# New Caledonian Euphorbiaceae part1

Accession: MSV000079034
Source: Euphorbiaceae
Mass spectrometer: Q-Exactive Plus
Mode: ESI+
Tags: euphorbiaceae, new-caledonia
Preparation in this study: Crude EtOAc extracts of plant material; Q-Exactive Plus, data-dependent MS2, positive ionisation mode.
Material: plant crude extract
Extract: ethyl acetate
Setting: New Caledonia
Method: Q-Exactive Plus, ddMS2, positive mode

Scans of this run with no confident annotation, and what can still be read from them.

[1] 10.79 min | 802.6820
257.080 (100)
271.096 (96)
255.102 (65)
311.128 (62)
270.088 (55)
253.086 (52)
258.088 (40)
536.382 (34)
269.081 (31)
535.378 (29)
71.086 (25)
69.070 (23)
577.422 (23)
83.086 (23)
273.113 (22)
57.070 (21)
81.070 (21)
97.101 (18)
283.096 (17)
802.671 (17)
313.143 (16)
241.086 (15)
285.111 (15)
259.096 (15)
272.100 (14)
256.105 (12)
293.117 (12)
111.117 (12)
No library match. No formula scored well. Small ions: 111.117 C8H15+, 97.101 C7H13+, 83.086 C6H11+, 81.070 C6H9+, 71.086 C5H11+, 69.070 C5H9+, 57.070 C4H9+.

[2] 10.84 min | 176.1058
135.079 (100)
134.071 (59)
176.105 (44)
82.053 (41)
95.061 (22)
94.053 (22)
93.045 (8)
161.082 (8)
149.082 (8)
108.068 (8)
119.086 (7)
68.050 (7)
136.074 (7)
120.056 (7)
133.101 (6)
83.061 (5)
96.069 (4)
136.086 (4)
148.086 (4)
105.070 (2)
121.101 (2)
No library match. No formula scored well. Small ions: 149.082 C7H9N4+, 134.071 C7H8N3+, 120.056 C6H6N3+, 119.086 C9H11+, 68.050 C4H6N+.

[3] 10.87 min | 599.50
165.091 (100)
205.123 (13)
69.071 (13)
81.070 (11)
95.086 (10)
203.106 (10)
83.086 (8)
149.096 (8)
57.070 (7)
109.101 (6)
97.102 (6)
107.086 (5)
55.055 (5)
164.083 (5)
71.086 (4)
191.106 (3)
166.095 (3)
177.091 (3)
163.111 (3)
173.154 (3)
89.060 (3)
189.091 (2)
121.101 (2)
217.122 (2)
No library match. No formula scored well. Small ions: 149.096 C10H13O+, 109.101 C8H13+, 107.086 C8H11+, 97.102 C7H13+, 95.086 C7H11+, 83.086 C6H11+, 81.070 C6H9+, 69.071 C5H9+, 57.070 C4H9+.

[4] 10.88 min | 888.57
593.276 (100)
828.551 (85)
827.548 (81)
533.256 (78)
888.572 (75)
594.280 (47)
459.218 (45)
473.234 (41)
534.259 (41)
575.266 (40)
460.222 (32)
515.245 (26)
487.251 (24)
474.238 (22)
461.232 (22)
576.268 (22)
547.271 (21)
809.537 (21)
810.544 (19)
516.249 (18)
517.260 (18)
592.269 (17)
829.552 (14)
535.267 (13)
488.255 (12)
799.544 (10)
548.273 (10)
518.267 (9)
Ion C55H75N4O6+, likely [M+H]+ of C55H74N4O6; structure open. Class: Tetrapyrroles and derivatives. What was isolated is the M+1 isotope of that ion. Estimated probability 0.82.

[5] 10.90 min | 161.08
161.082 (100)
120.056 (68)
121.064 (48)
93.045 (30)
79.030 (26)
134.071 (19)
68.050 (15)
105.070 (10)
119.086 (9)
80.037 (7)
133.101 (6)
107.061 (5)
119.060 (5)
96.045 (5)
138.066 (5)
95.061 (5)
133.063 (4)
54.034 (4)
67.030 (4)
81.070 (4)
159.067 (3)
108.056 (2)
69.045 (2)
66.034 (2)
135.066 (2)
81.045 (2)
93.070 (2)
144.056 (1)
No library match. No formula scored well. Small ions: 134.071 C7H8N3+, 107.061 C6H7N2+, 96.045 C5H6NO+, 95.061 C5H7N2+, 93.045 C5H5N2+, 81.070 C6H9+, 79.030 C4H3N2+, 68.050 C4H6N+, 67.030 C3H3N2+, 54.034 C3H4N+.

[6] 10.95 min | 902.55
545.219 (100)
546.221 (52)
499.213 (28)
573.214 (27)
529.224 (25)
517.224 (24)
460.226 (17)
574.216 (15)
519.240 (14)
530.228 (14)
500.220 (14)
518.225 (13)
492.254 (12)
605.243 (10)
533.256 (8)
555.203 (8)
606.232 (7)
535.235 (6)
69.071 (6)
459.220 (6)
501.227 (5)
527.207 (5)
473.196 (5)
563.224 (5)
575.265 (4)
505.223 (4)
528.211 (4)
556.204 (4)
Ion C55H73N4O7+, likely [M+H]+ of C55H72N4O7; structure open. What was isolated is the M+1 isotope of that ion. Estimated probability 0.82.

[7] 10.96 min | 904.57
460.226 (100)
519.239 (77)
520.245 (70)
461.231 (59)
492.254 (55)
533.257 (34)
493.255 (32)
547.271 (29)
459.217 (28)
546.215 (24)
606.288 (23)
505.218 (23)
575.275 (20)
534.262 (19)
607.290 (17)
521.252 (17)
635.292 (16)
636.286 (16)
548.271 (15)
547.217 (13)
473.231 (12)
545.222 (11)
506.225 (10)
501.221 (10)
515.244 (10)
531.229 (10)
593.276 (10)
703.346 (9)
Best ion formula, uncertain: C55H75N4O7+. What was isolated is the M+1 isotope of that ion. Estimated probability 0.68.

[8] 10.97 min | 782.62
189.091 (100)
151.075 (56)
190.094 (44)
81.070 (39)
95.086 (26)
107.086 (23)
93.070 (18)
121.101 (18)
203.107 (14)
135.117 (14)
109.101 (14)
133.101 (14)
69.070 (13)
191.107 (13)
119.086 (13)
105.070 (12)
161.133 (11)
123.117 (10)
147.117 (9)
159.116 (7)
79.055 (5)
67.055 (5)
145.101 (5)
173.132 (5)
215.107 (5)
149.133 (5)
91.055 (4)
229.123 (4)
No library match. No formula scored well. Small ions: 119.086 C9H11+, 109.101 C8H13+, 107.086 C8H11+, 105.070 C8H9+, 95.086 C7H11+, 93.070 C7H9+, 81.070 C6H9+, 79.055 C6H7+, 69.070 C5H9+, 67.055 C5H7+.

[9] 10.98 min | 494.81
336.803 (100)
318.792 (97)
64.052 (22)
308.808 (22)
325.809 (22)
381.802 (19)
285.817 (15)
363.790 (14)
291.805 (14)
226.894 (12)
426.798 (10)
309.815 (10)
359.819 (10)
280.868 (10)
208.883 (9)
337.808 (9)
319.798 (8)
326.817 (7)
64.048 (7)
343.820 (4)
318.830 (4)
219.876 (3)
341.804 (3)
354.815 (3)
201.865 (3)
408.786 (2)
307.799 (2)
Likely inorganic or metal-containing ion. Estimated probability 0.80.

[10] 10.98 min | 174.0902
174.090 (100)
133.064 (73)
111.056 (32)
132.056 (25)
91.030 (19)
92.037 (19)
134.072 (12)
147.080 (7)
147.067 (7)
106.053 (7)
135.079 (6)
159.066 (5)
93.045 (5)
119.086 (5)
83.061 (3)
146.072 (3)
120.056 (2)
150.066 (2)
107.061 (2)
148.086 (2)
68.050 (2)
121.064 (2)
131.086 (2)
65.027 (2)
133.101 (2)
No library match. No formula scored well. Small ions: 159.066 C8H7N4+, 147.067 C7H7N4+, 132.056 C7H6N3+, 119.086 C9H11+.

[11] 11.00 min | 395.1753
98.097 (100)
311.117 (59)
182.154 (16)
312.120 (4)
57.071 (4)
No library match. No formula scored well. Small ions: 98.097 C6H12N+.

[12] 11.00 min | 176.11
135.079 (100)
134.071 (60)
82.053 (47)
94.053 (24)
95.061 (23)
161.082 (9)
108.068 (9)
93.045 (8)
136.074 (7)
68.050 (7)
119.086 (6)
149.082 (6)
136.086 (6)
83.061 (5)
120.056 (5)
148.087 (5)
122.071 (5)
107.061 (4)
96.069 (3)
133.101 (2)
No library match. No formula scored well.
